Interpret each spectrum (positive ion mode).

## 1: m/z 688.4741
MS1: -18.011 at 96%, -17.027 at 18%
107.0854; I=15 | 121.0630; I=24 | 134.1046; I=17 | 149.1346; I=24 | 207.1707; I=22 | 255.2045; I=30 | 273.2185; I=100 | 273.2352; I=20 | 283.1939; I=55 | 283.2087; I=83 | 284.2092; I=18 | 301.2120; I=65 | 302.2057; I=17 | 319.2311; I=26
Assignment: Ion formula probably C40H66NO8+. This ion alone may not settle the call. Much of the strong signal is not assigned to this ion. Elutes at 157 s. Energy setting: 20.

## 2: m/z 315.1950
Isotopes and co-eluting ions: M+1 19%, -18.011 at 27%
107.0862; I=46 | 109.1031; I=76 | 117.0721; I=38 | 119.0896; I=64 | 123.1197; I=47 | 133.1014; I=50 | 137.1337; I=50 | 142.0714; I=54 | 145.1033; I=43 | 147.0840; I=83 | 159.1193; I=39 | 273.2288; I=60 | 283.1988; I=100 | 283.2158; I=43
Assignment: Composition C20H27O3+; not identified further. Much of the strong signal is not assigned to this ion. Elutes at 68 s. Energy setting: 20.

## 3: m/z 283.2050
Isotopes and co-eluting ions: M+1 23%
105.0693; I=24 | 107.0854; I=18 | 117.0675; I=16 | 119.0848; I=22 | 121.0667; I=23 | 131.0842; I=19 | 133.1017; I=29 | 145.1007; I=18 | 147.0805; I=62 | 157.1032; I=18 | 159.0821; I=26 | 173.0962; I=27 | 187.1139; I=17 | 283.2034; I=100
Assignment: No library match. Candidate ion formulas, none certain: C20H27O+ 0.86. Under C20H27O+: main product ions: 173.0962 C12H13O+, 147.0805 C10H11O+, 145.1007 C11H13+, 133.1017 C10H13+, 119.0848 C9H11+, 107.0854 C8H11+, 105.0693 C8H9+. Elutes at 78 s. Energy setting: 20.

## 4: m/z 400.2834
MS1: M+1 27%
107.0845; I=6 | 119.0836; I=7 | 152.1071; I=13 "C9H14NO+" | 180.1014; I=100 "C10H14NO2+" | 181.1046; I=8 | 206.1167; I=11 "C12H16NO2+" | 220.1355; I=8 | 244.1293; I=8 | 258.1431; I=8 | 354.2782; I=35 "C24H36NO+ loss of CH2O2" | 355.2805; I=12 | 382.2762; I=9 "C25H36NO2+ loss of H2O" | 383.2668; I=6 | 400.2820; I=23 "precursor"
Assignment: Ion formula probably C25H38NO3+. This scan alone may not settle the call. Estimated probability 0.78. Elutes at 130 s. Energy setting: 20.

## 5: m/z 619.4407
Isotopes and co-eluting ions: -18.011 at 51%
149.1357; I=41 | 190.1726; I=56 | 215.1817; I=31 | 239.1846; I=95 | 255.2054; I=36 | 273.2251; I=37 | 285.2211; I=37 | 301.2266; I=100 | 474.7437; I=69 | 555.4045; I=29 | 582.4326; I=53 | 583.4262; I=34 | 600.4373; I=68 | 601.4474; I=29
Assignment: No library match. Formula: undetermined. Elutes at 171 s. Energy setting: 20.

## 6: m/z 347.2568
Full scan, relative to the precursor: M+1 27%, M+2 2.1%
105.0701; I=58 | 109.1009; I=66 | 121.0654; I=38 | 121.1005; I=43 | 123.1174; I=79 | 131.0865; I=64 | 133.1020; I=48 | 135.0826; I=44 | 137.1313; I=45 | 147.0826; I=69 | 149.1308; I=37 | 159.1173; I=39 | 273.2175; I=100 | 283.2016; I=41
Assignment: Composition C22H35O3+; not identified further. Elutes at 79 s. Energy setting: 20.

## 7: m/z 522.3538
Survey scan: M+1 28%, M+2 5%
104.1093; I=67 | 105.1128; I=2 | 109.0967; I=6 | 121.0714; I=2 | 124.9977; I=11 | 166.0627; I=3 | 184.0730; I=100 "C5H15NO4P+" | 185.0784; I=2 | 283.1934; I=3 | 483.2531; I=2 | 504.3495; I=6 | 505.3249; I=2 | 522.3505; I=11 "precursor"
Assignment: Composition C26H53NO7P+; not identified further. This scan alone may not settle the call. Estimated probability 0.98. Elutes at 122 s. Energy setting: 20.

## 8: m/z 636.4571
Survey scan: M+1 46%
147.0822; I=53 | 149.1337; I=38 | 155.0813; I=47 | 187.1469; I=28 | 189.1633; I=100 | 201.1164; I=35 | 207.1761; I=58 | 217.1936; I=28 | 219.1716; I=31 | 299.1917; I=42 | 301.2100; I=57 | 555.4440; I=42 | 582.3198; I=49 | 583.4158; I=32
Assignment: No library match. Formula: undetermined. Elutes at 161 s. Energy setting: 20.

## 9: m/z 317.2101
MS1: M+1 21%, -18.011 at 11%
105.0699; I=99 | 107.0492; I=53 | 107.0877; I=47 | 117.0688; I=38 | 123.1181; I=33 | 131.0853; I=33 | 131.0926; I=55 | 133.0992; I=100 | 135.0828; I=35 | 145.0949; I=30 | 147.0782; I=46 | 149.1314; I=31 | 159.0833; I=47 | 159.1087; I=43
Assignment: Composition C20H29O3+; not identified further. Much of the strong signal is not assigned to this ion. Elutes at 95 s. Energy setting: 20.

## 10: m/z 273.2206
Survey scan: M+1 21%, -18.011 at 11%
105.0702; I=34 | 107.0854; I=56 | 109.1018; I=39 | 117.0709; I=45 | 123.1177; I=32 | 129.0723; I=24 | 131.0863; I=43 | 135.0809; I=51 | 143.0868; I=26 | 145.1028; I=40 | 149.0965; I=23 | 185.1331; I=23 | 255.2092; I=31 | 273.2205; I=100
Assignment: Composition C19H29O+; not identified further. Elutes at 79 s. Energy setting: 20.

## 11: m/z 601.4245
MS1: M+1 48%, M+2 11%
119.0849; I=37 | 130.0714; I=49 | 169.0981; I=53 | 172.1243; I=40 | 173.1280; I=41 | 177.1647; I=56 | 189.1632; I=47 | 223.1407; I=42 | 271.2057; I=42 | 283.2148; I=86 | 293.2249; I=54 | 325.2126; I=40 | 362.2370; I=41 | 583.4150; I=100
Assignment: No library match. Formula: undetermined. Mass differences fit H2O to 583.4150. Low-mass fragments fit 119.0849 C9H11+. Elutes at 164 s. Energy setting: 20.

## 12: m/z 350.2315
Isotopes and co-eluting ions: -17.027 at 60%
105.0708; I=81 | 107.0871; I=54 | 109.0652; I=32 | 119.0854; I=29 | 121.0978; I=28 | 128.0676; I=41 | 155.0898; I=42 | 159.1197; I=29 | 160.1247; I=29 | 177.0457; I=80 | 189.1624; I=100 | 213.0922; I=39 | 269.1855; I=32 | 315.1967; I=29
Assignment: Ion formula probably C20H32NO4+. Much of the strong signal is not assigned to this ion. Elutes at 62 s. Energy setting: 20.

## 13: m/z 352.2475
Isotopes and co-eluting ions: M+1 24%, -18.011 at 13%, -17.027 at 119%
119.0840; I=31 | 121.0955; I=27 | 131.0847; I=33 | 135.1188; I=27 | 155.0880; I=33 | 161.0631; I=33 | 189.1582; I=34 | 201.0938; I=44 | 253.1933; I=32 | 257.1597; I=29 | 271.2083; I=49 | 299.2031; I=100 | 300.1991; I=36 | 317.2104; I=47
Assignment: Composition C20H34NO4+; not identified further. This scan alone may not settle the call. Much of the strong signal is not assigned to this ion. Elutes at 51 s. Energy setting: 20.

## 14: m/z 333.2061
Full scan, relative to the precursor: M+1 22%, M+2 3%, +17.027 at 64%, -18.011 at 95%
105.0698; I=63 "C8H9+" | 107.0908; I=25 | 109.1071; I=29 | 119.0860; I=100 "C9H11+" | 121.1004; I=26 "C9H13+" | 131.0853; I=30 "C10H11+" | 133.0963; I=27 | 145.1012; I=42 "C11H13+" | 147.1166; I=36 "C11H15+" | 149.1328; I=41 "C11H17+" | 189.1644; I=88 "C14H21+" | 205.1219; I=40 "C13H17O2+" | 283.2044; I=26 | 301.2145; I=44
Assignment: Likely formula C20H28O4 ([M+H]+, ion C20H29O4+). Estimated probability 0.79. Elutes at 70 s. Energy setting: 20.

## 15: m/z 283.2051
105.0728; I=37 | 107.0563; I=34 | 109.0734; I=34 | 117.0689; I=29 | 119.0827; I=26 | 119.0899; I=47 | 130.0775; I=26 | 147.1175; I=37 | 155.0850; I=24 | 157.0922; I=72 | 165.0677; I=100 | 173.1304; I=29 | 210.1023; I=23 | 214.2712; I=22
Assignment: Ion formula probably C20H27O+. Much of the strong signal is not assigned to this ion. Elutes at 140 s. Energy setting: 20.

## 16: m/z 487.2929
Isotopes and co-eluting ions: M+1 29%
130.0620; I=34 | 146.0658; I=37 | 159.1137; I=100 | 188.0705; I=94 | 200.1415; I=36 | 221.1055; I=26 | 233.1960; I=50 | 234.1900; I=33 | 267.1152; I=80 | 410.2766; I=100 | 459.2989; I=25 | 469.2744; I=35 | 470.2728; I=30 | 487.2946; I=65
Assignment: Ion formula probably C29H44O4P+. This scan alone may not settle the call. Elutes at 114 s. Energy setting: 20.

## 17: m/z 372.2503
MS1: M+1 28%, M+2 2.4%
105.0700; I=6 "C8H9+" | 119.0811; I=10 | 123.1150; I=5 | 124.0740; I=11 | 138.1385; I=9 | 152.0705; I=100 "C8H10NO2+" | 153.0733; I=8 | 162.0830; I=7 | 166.0837; I=5 | 178.0923; I=6 | 192.0993; I=18 | 202.0874; I=12 "C12H12NO2+" | 216.0983; I=5 | 372.2503; I=14 "precursor"
Assignment: Ion formula probably C23H34NO3+. This scan alone may not settle the call. Estimated probability 0.79. Elutes at 97 s. Energy setting: 20.

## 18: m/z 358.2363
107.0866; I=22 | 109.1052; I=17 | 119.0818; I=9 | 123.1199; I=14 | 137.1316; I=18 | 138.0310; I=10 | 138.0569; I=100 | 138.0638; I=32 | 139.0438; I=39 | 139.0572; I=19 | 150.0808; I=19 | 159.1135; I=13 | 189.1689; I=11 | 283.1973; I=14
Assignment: Ion formula probably C22H32NO3+. Much of the strong signal is not assigned to this ion. Elutes at 61 s. Energy setting: 20.

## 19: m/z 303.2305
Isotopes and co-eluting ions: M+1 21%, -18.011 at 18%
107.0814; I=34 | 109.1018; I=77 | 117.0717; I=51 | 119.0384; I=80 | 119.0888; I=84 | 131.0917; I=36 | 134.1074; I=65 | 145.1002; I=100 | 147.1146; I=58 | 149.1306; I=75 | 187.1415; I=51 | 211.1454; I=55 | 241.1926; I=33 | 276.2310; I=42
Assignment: Composition C20H31O2+; not identified further. Much of the strong signal is not assigned to this ion. Elutes at 171 s. Energy setting: 20.

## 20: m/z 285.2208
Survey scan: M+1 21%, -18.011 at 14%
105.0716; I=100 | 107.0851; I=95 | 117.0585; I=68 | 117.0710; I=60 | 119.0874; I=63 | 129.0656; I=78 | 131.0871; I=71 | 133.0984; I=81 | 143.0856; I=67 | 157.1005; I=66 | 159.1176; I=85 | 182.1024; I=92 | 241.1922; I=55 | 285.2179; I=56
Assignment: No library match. Formula: undetermined. Low-mass fragments fit 159.1176 C12H15+, 157.1005 C12H13+, 143.0856 C11H11+, 107.0851 C8H11+. Elutes at 127 s. Energy setting: 20.

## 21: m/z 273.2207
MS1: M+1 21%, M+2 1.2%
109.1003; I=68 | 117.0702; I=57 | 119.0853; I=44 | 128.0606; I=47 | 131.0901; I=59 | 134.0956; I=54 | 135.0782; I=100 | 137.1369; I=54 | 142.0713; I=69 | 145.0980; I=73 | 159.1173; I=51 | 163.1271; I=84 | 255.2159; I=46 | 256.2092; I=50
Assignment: Ion formula probably C19H29O+. Much of the strong signal is not assigned to this ion. Elutes at 125 s. Energy setting: 20.

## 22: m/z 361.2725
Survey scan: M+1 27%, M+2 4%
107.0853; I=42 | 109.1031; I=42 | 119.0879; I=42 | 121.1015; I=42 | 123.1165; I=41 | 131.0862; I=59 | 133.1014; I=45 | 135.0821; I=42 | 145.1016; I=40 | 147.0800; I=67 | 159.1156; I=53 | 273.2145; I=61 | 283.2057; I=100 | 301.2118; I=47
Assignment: Composition C23H37O3+; not identified further. This scan alone may not settle the call. Elutes at 79 s. Energy setting: 20.

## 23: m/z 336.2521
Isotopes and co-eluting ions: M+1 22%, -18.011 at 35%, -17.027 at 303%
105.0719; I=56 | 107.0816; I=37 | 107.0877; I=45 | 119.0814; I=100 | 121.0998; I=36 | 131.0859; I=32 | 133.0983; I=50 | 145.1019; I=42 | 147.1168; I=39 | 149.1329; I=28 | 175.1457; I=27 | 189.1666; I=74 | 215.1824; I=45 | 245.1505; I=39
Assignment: Composition C20H34NO3+; not identified further. Much of the strong signal is not assigned to this ion. Elutes at 71 s. Energy setting: 20.

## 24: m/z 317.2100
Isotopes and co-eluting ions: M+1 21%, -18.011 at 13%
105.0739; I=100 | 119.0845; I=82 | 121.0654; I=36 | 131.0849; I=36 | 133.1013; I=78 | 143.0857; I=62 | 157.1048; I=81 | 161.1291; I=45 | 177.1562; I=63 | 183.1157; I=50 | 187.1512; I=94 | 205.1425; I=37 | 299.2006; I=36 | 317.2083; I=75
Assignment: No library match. Formula: undetermined. Mass differences fit H2O to 299.2006. Low-mass fragments fit 143.0857 C11H11+, 133.1013 C10H13+, 131.0849 C10H11+, 121.0654 C8H9O+. Elutes at 49 s. Energy setting: 20.

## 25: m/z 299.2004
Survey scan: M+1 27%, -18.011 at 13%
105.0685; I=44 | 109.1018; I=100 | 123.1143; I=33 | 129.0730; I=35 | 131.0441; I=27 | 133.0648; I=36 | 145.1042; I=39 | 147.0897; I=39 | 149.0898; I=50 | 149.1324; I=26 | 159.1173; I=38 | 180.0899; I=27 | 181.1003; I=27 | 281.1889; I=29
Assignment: Ion formula probably C20H27O2+. Much of the strong signal is not assigned to this ion. Elutes at 55 s. Energy setting: 20.

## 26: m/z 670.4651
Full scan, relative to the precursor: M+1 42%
177.1602; I=15 | 187.1388; I=16 | 249.1852; I=15 "C16H25O2+" | 271.2050; I=43 "C19H27O+" | 273.2263; I=32 | 281.1958; I=16 "C13H29O6+" | 282.1818; I=18 "C16H26O4+•" | 283.2014; I=48 | 299.1895; I=24 "C19H25NO2+•" | 299.2053; I=47 | 301.2178; I=44 "C20H29O2+" | 317.2116; I=100 "C20H29O3+" | 318.2096; I=28 | 335.2224; I=23 "C20H31O4+"
Assignment: Ion formula probably C40H64NO7+. Estimated probability 0.66. Elutes at 161 s. Energy setting: 20.

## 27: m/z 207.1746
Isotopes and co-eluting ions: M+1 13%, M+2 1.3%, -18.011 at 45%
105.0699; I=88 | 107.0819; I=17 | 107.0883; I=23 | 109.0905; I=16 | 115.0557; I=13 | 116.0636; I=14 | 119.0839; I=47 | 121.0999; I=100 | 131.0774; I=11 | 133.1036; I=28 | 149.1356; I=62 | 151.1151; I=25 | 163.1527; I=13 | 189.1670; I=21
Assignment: Ion formula probably C14H23O+. Much of the strong signal is not assigned to this ion. Elutes at 71 s. Energy setting: 20.

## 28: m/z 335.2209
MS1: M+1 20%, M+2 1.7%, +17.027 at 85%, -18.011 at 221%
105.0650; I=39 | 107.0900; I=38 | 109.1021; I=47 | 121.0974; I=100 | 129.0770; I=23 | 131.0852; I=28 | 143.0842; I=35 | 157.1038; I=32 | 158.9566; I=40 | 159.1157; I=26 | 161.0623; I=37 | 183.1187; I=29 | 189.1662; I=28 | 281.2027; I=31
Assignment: Composition C20H31O4+; not identified further. Much of the strong signal is not assigned to this ion. Elutes at 50 s. Energy setting: 20.

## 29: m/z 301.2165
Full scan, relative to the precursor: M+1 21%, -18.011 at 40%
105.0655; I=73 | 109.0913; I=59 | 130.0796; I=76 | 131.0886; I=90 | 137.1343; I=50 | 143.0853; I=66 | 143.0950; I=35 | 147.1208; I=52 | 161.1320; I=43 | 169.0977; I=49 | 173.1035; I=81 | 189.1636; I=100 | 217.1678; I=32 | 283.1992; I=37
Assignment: Ion formula probably C20H29O2+. This scan alone may not settle the call. Much of the strong signal is not assigned to this ion. Elutes at 138 s. Energy setting: 20.

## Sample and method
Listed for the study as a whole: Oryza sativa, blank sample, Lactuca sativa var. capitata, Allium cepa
Instrument: Waters Xevo G2 Q-Tof
Run details: tissue: spike inflorescence; organism: Zingiber mioga
Title: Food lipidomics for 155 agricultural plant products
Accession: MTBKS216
